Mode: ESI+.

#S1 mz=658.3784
medium (10-30%): m/z 97.1011 [C7H13+], 107.0854 [C8H11+], 135.1167 [C10H15+], 163.1117 [C11H15O+], 189.1120 [C9H17O4+], 397.2219 [C21H33O7+], 415.2331 [C21H35O8+], 453.2477 [C24H37O8+]
strong (30-70%): m/z 125.0960
very strong (>70%): m/z 227.1276 [C12H19O4+]
-> C33H56NO12+; most likely C33H52O12 as [M+NH4]+. No structure assigned. This scan alone may not settle the call. Confidence 0.72. It comes off at 358 s.

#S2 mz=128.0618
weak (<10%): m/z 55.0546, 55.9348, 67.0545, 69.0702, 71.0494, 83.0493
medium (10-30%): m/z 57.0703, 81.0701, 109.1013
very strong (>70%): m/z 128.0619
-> Fragments with one fitting formula: 67.0545 C5H7+. It comes off at 355 s.

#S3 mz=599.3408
strong (30-70%): m/z 55.0546 [C4H7+], 83.0856 [C6H11+], 107.0855 [C8H11+], 121.1009, 139.1115 [C9H15O+], 189.1120 [C9H17O4+], 203.1277 [C10H19O4+], 227.1280 [C12H19O4+]
very strong (>70%): m/z 97.1011 [C7H13+], 125.0960
-> Best ion formula, uncertain: C31H51O11+. Confidence 0.61. It comes off at 346 s.

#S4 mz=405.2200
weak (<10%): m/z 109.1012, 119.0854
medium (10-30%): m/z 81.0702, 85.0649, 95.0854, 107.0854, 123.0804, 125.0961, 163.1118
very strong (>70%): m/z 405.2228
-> Fragments with one fitting formula: 163.1118 C11H15O+, 119.0854 C9H11+, 109.1012 C8H13+, 107.0854 C8H11+, 95.0854 C7H11+, 85.0649 C5H9O+, 81.0702 C6H9+. It comes off at 342 s.

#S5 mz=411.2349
weak (<10%): m/z 97.1010 [C7H13+], 121.1011, 138.0910, 139.0751 [C8H11O2+]
medium (10-30%): m/z 93.0699 [C7H9+], 95.0854 [C7H11+], 107.0856 [C8H11+], 109.1012 [C8H13+], 125.0960
very strong (>70%): m/z 411.2350 [C20H36NaO7+ (precursor)]
-> C20H36NaO7+; most likely C20H36O7 as [M+Na]+. No structure assigned. This scan alone may not settle the call. Confidence 0.72. It comes off at 359 s.

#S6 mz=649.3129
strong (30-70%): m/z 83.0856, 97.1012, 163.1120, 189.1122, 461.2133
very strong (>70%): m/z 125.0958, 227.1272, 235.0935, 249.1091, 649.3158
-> Fragments with one fitting formula: 163.1120 C11H15O+, 97.1012 C7H13+, 83.0856 C6H11+. It comes off at 346 s.

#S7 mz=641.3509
medium (10-30%): m/z 83.0856 [C6H11+], 95.0856 [C7H11+], 107.0854 [C8H11+], 135.1167 [C10H15+], 397.2221 [C21H33O7+]
strong (30-70%): m/z 97.1011 [C7H13+], 125.0960, 163.1115 [C11H15O+], 189.1121 [C9H17O4+]
very strong (>70%): m/z 227.1275 [C12H19O4+]
-> Best ion formula, uncertain: C31H54NaO12+. This ion alone may not settle the call. Confidence 0.78. It comes off at 357 s.

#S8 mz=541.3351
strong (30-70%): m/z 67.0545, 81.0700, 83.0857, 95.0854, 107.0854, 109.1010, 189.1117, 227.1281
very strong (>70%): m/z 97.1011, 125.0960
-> Fragments with one fitting formula: 109.1010 C8H13+, 107.0854 C8H11+, 97.1011 C7H13+, 95.0854 C7H11+, 83.0857 C6H11+, 81.0700 C6H9+, 67.0545 C5H7+. Ranked ion formulas (unconfirmed): C29H49O9+ (100% of fragment height). It comes off at 352 s.

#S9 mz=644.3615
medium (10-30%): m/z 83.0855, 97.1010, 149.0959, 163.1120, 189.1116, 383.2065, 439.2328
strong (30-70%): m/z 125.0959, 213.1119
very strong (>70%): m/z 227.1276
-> Fragments with one fitting formula: 163.1120 C11H15O+, 149.0959 C10H13O+, 97.1010 C7H13+, 83.0855 C6H11+. Ranked ion formulas (unconfirmed): C32H54NO12+ (100% of fragment height). It comes off at 345 s.

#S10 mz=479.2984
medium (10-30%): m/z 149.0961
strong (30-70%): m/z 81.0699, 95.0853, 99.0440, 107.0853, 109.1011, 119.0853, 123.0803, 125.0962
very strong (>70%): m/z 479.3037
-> Fragments with one fitting formula: 149.0961 C10H13O+, 119.0853 C9H11+, 109.1011 C8H13+, 107.0853 C8H11+, 99.0440 C5H7O2+, 95.0853 C7H11+, 81.0699 C6H9+. Ranked ion formulas (unconfirmed): C27H43O7+ (100% of fragment height). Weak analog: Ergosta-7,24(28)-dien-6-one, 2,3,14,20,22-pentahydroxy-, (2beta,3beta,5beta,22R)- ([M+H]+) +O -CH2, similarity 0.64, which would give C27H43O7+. It comes off at 360 s.

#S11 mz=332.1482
strong (30-70%): m/z 71.0857 [C5H11+], 95.0491 [C6H7O+], 107.0856 [C8H11+], 125.0961, 131.0853 [C10H11+], 157.1008 [C12H13+ (loss of C6H9NO5)], 161.0964 [C11H13O+ (loss of C7H9NO4)], 163.1109 [C11H15O+ (loss of C7H7NO4)], 315.1959
very strong (>70%): m/z 95.0854 [C7H11+]
-> Best ion formula, uncertain: C18H22NO5+. Confidence 0.59. It comes off at 349 s.

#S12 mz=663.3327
medium (10-30%): m/z 97.1012 [C7H13+], 107.0853 [C8H11+], 163.1114 [C11H15O+], 189.1124 [C9H17O4+], 211.0944 [C9H16NaO4+], 475.2300 [C24H36NaO8+ (loss of C9H16O4)]
strong (30-70%): m/z 125.0961, 227.1276 [C12H19O4+], 663.3328 [C33H52NaO12+ (precursor)]
very strong (>70%): m/z 249.1094 [C12H18NaO4+]
-> Best ion formula, uncertain: C33H52NaO12+. This ion alone may not settle the call. Confidence 0.72. It comes off at 358 s.

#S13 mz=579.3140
strong (30-70%): m/z 93.0699 [C7H9+], 95.0855 [C7H11+], 97.1011 [C7H13+], 109.1011 [C8H13+], 137.0961 [C9H13O+], 189.1121 [C9H17O4+]
very strong (>70%): m/z 125.0960, 153.0912 [C9H13O2+], 165.0911 [C10H13O2+], 227.1283 [C12H19O4+]
-> Best ion formula, uncertain: C29H48NaO10+. This ion alone may not settle the call. Confidence 0.80. It comes off at 341 s.

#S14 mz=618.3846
medium (10-30%): m/z 81.0700 [C6H9+], 83.0855 [C6H11+], 123.1168 [C9H15+], 397.2212 [C21H33O7+], 415.2329 [C21H35O8+]
strong (30-70%): m/z 97.1011 [C7H13+], 125.0960, 189.1118 [C9H17O4+], 413.2533 [C22H37O7+]
very strong (>70%): m/z 227.1277 [C12H19O4+]
-> Best ion formula, uncertain: C31H56NO11+. It comes off at 360 s.

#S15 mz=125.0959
medium (10-30%): m/z 55.0183 [C3H3O+ (loss of C5H10)], 79.0543 [C6H7+ (loss of C2H6O)], 83.0492 [C5H7O+ (loss of C3H6)], 97.1011 [C7H13+ (loss of CO)], 107.0854 [C8H11+ (loss of H2O)]
strong (30-70%): m/z 69.0701 [C5H9+ (loss of C3H4O)], 81.0699 [C6H9+ (loss of C2H4O)], 84.9597
very strong (>70%): m/z 55.0547 [C4H7+ (loss of C4H6O)], 125.0961
-> C8H13O+; most likely C8H12O as [M+H]+. No structure assigned. Confidence 0.78. It comes off at 351 s.

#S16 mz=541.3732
strong (30-70%): m/z 67.0545 [C5H7+], 83.0856 [C6H11+], 107.0854 [C8H11+], 109.1012 [C8H13+], 121.1008, 189.1120 [C9H17O4+]
very strong (>70%): m/z 81.0700 [C6H9+], 95.0855 [C7H11+], 97.1011 [C7H13+], 125.0959
-> Best ion formula, uncertain: C30H53O8+. It comes off at 365 s.

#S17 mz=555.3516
strong (30-70%): m/z 55.0547 [C4H7+], 81.0700 [C6H9+], 83.0855 [C6H11+], 107.0855 [C8H11+], 109.1010 [C8H13+], 123.1168 [C9H15+], 227.1274 [C12H19O4+]
very strong (>70%): m/z 97.1012 [C7H13+], 125.0960, 189.1119 [C9H17O4+]
-> Best ion formula, uncertain: C30H51O9+. Confidence 0.78. It comes off at 356 s.

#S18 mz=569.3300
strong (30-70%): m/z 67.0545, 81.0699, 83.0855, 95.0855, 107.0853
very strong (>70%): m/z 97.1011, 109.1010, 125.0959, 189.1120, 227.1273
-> Ranked ion formulas (unconfirmed): C30H49O10+ (100% of fragment height). Under C30H49O10+: main product ions: 227.1273 C12H19O4+, 189.1120 C9H17O4+, 109.1010 C8H13+, 107.0853 C8H11+, 97.1011 C7H13+, 95.0855 C7H11+, 83.0855 C6H11+, 81.0699 C6H9+, 67.0545 C5H7+. It comes off at 347 s.

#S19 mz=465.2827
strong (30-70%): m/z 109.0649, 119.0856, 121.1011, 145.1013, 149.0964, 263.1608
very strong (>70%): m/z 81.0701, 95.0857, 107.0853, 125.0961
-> Fragments with one fitting formula: 149.0964 C10H13O+, 145.1013 C11H13+, 119.0856 C9H11+, 109.0649 C7H9O+, 107.0853 C8H11+, 95.0857 C7H11+, 81.0701 C6H9+. Ranked ion formulas (unconfirmed): C26H41O7+ (94% of fragment height). It comes off at 363 s.

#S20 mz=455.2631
strong (30-70%): m/z 67.0545 [C5H7+], 81.0699 [C6H9+], 93.0699 [C7H9+], 95.0856 [C7H11+], 107.0855 [C8H11+], 121.1010, 125.0960, 163.1117 [C11H15O+], 227.1265
very strong (>70%): m/z 109.1010 [C8H13+]
-> Best ion formula, uncertain: C24H39O8+. The call may need more than this one scan. Confidence 0.59. It comes off at 357 s.

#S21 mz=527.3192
strong (30-70%): m/z 55.0547 [C4H7+], 67.0546 [C5H7+], 81.0698 [C6H9+], 83.0856 [C6H11+], 93.0699 [C7H9+], 109.1012 [C8H13+], 189.1121 [C9H17O4+]
very strong (>70%): m/z 95.0854 [C7H11+], 97.1013 [C7H13+], 125.0961
-> Best ion formula, uncertain: C28H47O9+. This ion alone may not settle the call. Confidence 0.70. It comes off at 345 s.

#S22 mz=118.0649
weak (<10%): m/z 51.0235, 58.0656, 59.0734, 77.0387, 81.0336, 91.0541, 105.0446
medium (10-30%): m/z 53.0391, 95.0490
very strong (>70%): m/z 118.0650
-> Best ion formula, uncertain: C8H8N+. It comes off at 347 s.

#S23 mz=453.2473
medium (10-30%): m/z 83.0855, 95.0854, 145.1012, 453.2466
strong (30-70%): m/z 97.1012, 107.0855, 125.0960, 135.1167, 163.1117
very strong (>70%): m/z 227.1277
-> The ion at 227.1277 would be the monomer if this is a proton-bound dimer. Ranked ion formulas (unconfirmed): C24H37O8+ (100% of fragment height). Under C24H37O8+: assigned ions: 227.1277 C12H19O4+, 163.1117 C11H15O+, 145.1012 C11H13+, 135.1167 C10H15+, 107.0855 C8H11+, 97.1012 C7H13+, 95.0854 C7H11+, 83.0855 C6H11+. It comes off at 357 s.

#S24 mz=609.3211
strong (30-70%): m/z 81.0702 [C6H9+], 83.0857 [C6H11+], 93.0699 [C7H9+], 107.0853 [C8H11+], 149.0962 [C10H13O+], 189.1119 [C9H17O4+]
very strong (>70%): m/z 97.1011 [C7H13+], 125.0960, 213.1121 [C11H17O4+], 227.1275 [C12H19O4+]
-> C30H50NaO11+; most likely C30H50O11 as [M+Na]+. No structure assigned. This ion alone may not settle the call. Confidence 0.79. It comes off at 345 s.

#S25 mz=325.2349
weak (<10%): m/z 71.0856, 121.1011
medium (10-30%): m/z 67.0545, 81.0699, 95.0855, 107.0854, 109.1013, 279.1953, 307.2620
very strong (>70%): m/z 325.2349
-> Fragments with one fitting formula: 109.1013 C8H13+, 107.0854 C8H11+, 95.0855 C7H11+, 81.0699 C6H9+, 71.0856 C5H11+, 67.0545 C5H7+. It comes off at 374 s.

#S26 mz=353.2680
strong (30-70%): m/z 67.0545 [C5H7+], 93.0699 [C7H9+], 107.0854 [C8H11+], 109.1012 [C8H13+], 121.1009, 135.1168 [C10H15+], 243.2108 [C18H27+ (loss of C3H10O4)]
very strong (>70%): m/z 81.0699 [C6H9+], 95.0855 [C7H11+], 261.2209 [C18H29O+ (loss of C3H8O3)]
-> A weak lead: MG 18:3, C21H36O4, [M+H]+. Confidence 0.57. It comes off at 353 s.

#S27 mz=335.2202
medium (10-30%): m/z 71.0857 [C5H11+], 81.0699 [C6H9+], 93.0698 [C7H9+], 105.0698 [C8H9+], 165.0911 [C10H13O2+ (loss of C10H18O2)], 289.1798 [C18H25O3+ (loss of C2H6O)]
strong (30-70%): m/z 95.0854 [C7H11+], 123.0802, 151.0755 [C9H11O2+ (loss of C11H20O2)]
very strong (>70%): m/z 335.2203 [C20H31O4+ (precursor)]
-> C20H31O4+; most likely C20H30O4 as [M+H]+. No structure assigned. Confidence 0.73. It comes off at 367 s.

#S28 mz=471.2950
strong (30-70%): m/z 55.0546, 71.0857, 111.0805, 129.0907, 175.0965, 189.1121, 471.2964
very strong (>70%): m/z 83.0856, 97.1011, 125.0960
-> Ranked ion formulas (unconfirmed): C25H43O8+ (100% of fragment height). Under C25H43O8+: main product ions: 189.1121 C9H17O4+, 175.0965 C8H15O4+, 129.0907 C7H13O2+, 111.0805 C7H11O+, 97.1011 C7H13+, 83.0856 C6H11+, 71.0857 C5H11+, 55.0546 C4H7+. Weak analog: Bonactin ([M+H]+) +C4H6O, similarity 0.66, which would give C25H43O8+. It comes off at 370 s.

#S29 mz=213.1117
medium (10-30%): m/z 55.0547 [C4H7+ (loss of C7H10O4)], 69.0701 [C5H9+ (loss of C6H8O4)], 93.0699 [C7H9+ (loss of C4H8O4)], 95.0855 [C7H11+ (loss of C4H6O4)], 111.0804 [C7H11O+ (loss of C4H6O3)], 157.0862 [C8H13O3+ (loss of C3H4O)], 157.1014
strong (30-70%): m/z 83.0856 [C6H11+ (loss of C5H6O4)], 175.0967 [C8H15O4+ (loss of C3H2)]
very strong (>70%): m/z 213.1120 [C11H17O4+ (precursor)]
-> C11H17O4+; most likely C11H16O4 as [M+H]+. No structure assigned. Confidence 0.75. It comes off at 357 s.
Possible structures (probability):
8-oxo-8-prop-2-ynoxyoctanoic acid, C#CCOC(=O)CCCCCCC(=O)O as [M+H]+: 29%
8-(oxiran-2-ylmethoxy)-8-oxooctanoic acid, O=C(O)CCCCCCC(=O)OCC1CO1 as [M+H-H2O]+: 7%
not listed: 64%

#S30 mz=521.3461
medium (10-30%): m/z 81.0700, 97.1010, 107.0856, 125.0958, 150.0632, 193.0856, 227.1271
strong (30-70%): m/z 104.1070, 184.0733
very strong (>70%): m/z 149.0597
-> Fragments with one fitting formula: 107.0856 C8H11+, 104.1070 C5H14NO+, 97.1010 C7H13+, 81.0700 C6H9+. It comes off at 358 s.

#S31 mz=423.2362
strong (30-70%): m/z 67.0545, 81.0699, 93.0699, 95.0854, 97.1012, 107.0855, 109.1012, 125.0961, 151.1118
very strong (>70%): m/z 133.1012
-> Ranked ion formulas (unconfirmed): C23H35O7+ (100% of fragment height). If right, neutral C23H34O7, [M+H]+. Under C23H35O7+: fragment formulas: 151.1118 C10H15O+, 133.1012 C10H13+, 109.1012 C8H13+, 107.0855 C8H11+, 97.1012 C7H13+, 95.0854 C7H11+, 93.0699 C7H9+, 81.0699 C6H9+, 67.0545 C5H7+. It comes off at 354 s.

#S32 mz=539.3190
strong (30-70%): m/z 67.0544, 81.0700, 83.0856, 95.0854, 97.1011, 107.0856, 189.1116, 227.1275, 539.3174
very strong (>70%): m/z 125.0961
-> Fragments with one fitting formula: 107.0856 C8H11+, 97.1011 C7H13+, 95.0854 C7H11+, 83.0856 C6H11+, 81.0700 C6H9+, 67.0544 C5H7+. Ranked ion formulas (unconfirmed): C29H47O9+ (100% of fragment height). It comes off at 373 s.

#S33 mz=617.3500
medium (10-30%): m/z 107.0854 [C8H11+], 121.1012, 153.0908 [C9H13O2+]
strong (30-70%): m/z 81.0699 [C6H9+], 97.1010 [C7H13+], 139.1114 [C9H15O+], 189.1116 [C9H17O4+], 411.2357
very strong (>70%): m/z 125.0961, 227.1276 [C12H19O4+]
-> Best ion formula, uncertain: C31H53O12+. It comes off at 348 s.

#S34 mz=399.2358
strong (30-70%): m/z 67.0545 [C5H7+], 81.0699 [C6H9+], 83.0857 [C6H11+], 95.0855 [C7H11+], 107.0854 [C8H11+], 189.1119 [C9H17O4+], 227.1276 [C12H19O4+ (loss of C9H16O3)]
very strong (>70%): m/z 97.1012 [C7H13+], 109.1011 [C8H13+], 125.0961
-> C21H35O7+; most likely C21H34O7 as [M+H]+. No structure assigned. This scan alone may not settle the call. Confidence 0.77. It comes off at 365 s.

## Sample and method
Organism or sample type: Homo sapiens
Mass spectrometer: Q Exactive
Preparation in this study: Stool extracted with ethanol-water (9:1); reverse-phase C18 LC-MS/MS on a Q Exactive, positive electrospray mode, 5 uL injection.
Extract: ethanol-water (9:1)
Time: visit 1
Treatment: sleep restriction/sleep loss
Method: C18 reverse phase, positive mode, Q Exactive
Material: stool
Project: ONR Primary - Stool
Keywords: metabolomics, GNPS, Humans, Sleep
MassIVE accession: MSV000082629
